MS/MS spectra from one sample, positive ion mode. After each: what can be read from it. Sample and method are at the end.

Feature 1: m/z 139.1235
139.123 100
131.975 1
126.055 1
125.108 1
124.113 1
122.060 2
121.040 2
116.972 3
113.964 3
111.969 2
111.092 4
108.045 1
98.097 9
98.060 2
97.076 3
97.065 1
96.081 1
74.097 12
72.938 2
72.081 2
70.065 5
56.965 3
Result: Tentative composition C8H15N2+. A better scan would help confirm this. RT = 261 s.
Peak assignments: m/z 139.123 C8H15N2+ (precursor) | m/z 125.108 C7H13N2+ loss of CH2 | m/z 111.092 C6H11N2+ loss of C2H4 | m/z 98.097 C6H12N+ loss of C2H3N | m/z 97.076 C5H9N2+ loss of C3H6 | m/z 96.081 C6H10N+ loss of C2H5N | m/z 74.097 C4H12N+ loss of C4H3N | m/z 72.081 C4H10N+ loss of C4H5N | m/z 70.065 C4H8N+ loss of C4H7N

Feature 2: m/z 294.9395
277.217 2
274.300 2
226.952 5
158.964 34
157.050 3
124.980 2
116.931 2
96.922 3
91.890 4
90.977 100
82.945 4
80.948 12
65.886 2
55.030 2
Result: Likely inorganic or metal-containing ion. RT = 270 s

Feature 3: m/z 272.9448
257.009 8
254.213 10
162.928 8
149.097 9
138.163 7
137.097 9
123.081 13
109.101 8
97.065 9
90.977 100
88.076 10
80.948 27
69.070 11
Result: Likely inorganic or metal-containing ion. RT = 271 s

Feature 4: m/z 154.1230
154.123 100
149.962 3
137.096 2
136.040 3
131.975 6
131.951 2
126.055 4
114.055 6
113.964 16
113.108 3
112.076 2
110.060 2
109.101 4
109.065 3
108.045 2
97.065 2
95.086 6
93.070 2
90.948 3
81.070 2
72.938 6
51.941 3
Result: Tentative composition C9H16NO+. A better scan would help confirm this. RT = 267 s

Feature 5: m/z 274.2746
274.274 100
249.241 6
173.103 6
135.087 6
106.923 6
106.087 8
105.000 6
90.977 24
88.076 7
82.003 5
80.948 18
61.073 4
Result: The ion is C16H36NO2+. A better scan would help confirm this. RT = 272 s

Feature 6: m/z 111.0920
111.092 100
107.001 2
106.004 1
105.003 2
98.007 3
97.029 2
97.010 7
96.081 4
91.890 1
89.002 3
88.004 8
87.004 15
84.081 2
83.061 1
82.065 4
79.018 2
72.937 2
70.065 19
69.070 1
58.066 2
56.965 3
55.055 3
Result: Tentative composition C6H11N2+. The call may need more than this one scan. RT = 258 s

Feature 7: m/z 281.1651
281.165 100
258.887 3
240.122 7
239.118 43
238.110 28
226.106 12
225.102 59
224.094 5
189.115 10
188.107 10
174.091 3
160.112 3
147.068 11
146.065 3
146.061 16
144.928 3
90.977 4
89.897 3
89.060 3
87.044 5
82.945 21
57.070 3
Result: Tentative composition C18H21N2O+. RT = 265 s.
Peak assignments: m/z 281.165 C18H21N2O+ (precursor) | m/z 239.118 C15H15N2O+ loss of C3H6 | m/z 238.110 C15H14N2O+• | m/z 225.102 C14H13N2O+ loss of C4H8 | m/z 189.115 C12H15NO+• | m/z 188.107 C12H14NO+ loss of C6H7N | m/z 174.091 C11H12NO+ | m/z 160.112 C11H14N+ | m/z 147.068 C9H9NO+• | m/z 146.061 C9H8NO+ | m/z 57.070 C4H9+

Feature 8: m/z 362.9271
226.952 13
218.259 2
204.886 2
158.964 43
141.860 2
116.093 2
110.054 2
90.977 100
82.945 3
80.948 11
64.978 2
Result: Likely salt cluster ion: C5H5O10Na6+. RT = 269 s

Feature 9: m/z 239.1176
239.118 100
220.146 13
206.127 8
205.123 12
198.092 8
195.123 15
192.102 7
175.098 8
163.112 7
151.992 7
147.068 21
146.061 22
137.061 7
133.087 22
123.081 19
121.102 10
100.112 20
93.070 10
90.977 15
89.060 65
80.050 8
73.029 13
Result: Tentative composition C15H15N2O+. A better scan would help confirm this. RT = 264 s

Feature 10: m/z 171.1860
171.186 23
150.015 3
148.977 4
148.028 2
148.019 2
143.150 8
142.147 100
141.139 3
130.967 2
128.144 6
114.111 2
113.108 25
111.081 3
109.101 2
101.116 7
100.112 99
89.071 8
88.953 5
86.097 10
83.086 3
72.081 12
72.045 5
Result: Ion C10H23N2+, likely [M+H]+ of C10H22N2; structure open. RT = 264 s.
Peak assignments: m/z 171.186 C10H23N2+ (precursor) | m/z 128.144 C8H18N+ loss of C2H5N | m/z 113.108 C6H13N2+ loss of C4H10 | m/z 100.112 C6H14N+ loss of C4H9N | m/z 86.097 C5H12N+ loss of C5H11N | m/z 72.081 C4H10N+ loss of C6H13N
Candidates for C10H22N2 [M+H]+, with the chance of each: N,N,N',N'-tetraethylethene-1,2-diamine, CCN(C=CN(CC)CC)CC (0.17) | not listed (0.83)

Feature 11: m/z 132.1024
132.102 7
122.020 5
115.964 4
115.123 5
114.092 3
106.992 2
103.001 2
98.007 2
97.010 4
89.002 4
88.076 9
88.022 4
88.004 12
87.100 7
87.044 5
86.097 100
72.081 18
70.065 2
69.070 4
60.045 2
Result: Tentatively Leucine, CC(C)CC(N)C(=O)O or a related isomer (C6H13NO2, [M+H]+). Likely class: Carboxylic acids and derivatives. RT = 275 s.
Peak assignments: m/z 132.102 C6H14NO2+ (precursor) | m/z 88.076 C4H10NO+ loss of C2H4O | m/z 87.044 C4H7O2+ loss of C2H7N | m/z 86.097 C5H12N+ loss of CH2O2 | m/z 72.081 C4H10N+ loss of C2H4O2
Candidates for C6H13NO2 [M+H]+, with the chance of each: Leucine, CC(C)CC(N)C(=O)O (0.69) | Isoleucine, CCC(C)C(N)C(=O)O (0.05) | not listed (0.26)

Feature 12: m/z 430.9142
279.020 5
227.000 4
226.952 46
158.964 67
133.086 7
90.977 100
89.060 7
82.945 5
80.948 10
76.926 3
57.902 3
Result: Likely salt cluster ion: C6H6O12Na7+. RT = 275 s

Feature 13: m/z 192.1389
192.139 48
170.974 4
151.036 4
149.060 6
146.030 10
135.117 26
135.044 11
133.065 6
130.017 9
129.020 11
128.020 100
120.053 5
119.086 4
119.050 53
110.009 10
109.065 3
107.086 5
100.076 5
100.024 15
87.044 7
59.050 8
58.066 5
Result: Tentative composition C12H18NO+. Some main peaks are unassigned, so the spectrum may be mixed. RT = 265 s

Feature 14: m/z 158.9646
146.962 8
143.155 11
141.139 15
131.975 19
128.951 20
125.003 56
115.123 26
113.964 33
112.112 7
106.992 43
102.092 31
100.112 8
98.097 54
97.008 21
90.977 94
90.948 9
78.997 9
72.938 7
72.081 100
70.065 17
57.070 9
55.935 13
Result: No confident formula. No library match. RT = 259 s

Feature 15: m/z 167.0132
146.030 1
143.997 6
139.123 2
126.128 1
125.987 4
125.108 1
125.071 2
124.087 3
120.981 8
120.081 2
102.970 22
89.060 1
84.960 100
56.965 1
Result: Likely inorganic or metal-containing ion. RT = 270 s

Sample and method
Acquired on: Q Exactive
Run type: blank
Data set: IBD Stool Samples Metabolomics
